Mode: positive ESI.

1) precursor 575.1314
120.080 5 C8H10N+
122.028 10 C3H8NO2S+
145.061 5 C5H9N2O3+
151.984 20 C3H6NO2S2+
153.999 5
160.044 15 C6H10NO2S+
176.072 20
177.998 3
195.026 7
202.033 3
217.065 21
220.043 7 C11H10NO2S+
223.020 4
241.032 100
242.034 10
243.030 8
295.074 8
297.089 10
298.057 5
335.107 13
416.095 17
417.097 9
What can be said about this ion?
Likely CC1(C)SC(C(NC(=O)Cc2ccccc2)C(=O)NC(CSSCC(N)C(=O)O)C(=O)O)NC1C(=O)O or a close isomer (C22H30N4O8S3, [M+H]+). Class: Carboxylic acids and derivatives. Elutes at 3.4 min.
Candidates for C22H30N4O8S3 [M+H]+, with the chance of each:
0.72 CC1(C)SC(C(NC(=O)Cc2ccccc2)C(=O)NC(CSSCC(N)C(=O)O)C(=O)O)NC1C(=O)O
0.28 not listed

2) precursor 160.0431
53.038 61 C4H5+
55.931 8
56.942 100
57.935 3
68.011 9
70.065 45 C4H8N+
71.050 29 C4H7O+
73.011 19 C3H5S+
77.037 7
79.056 24
81.937 8
86.011 26
87.027 96 C4H7S+
89.037 23
114.037 87 C5H8NS+
115.039 35
144.044 43
Identity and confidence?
Best ion formula, uncertain: C6H10NO2S+. Elutes at 3.4 min.
Candidates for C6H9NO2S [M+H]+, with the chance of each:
0.18 5,5-dimethyl-4H-1,3-thiazole-4-carboxylic acid, CC1(C)SC=NC1C(=O)O
0.03 CC1N=C(C(=O)O)SC1C (in silico)
0.79 not listed

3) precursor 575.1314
58.067 6
91.054 6 C7H7+
122.028 7
151.983 23
160.043 49 C6H10NO2S+
172.039 8
176.071 37 C10H10NO2+
195.026 12
217.065 16
220.041 11
238.049 7
241.032 100
242.035 9
243.029 17
263.021 6
295.077 11
297.092 10
298.054 7
304.800 11
335.105 13
416.095 33
417.099 15
Annotation?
Likely CC1(C)SC(C(NC(=O)Cc2ccccc2)C(=O)NC(CSSCC(N)C(=O)O)C(=O)O)NC1C(=O)O or a close isomer (C22H30N4O8S3, [M+H]+). Class: Carboxylic acids and derivatives. Elutes at 3.4 min.
Candidates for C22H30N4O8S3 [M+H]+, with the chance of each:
0.70 CC1(C)SC(C(NC(=O)Cc2ccccc2)C(=O)NC(CSSCC(N)C(=O)O)C(=O)O)NC1C(=O)O
0.30 not listed

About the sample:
Organism or sample type: Mus musculus
Instrument: 1200 series LC/MSD SL
Extract: acetonitrile
Material: co-culture of fallopian tube cells and ovarian tissue in agarose
Study: Norepinephrine extraction from mouse ovary
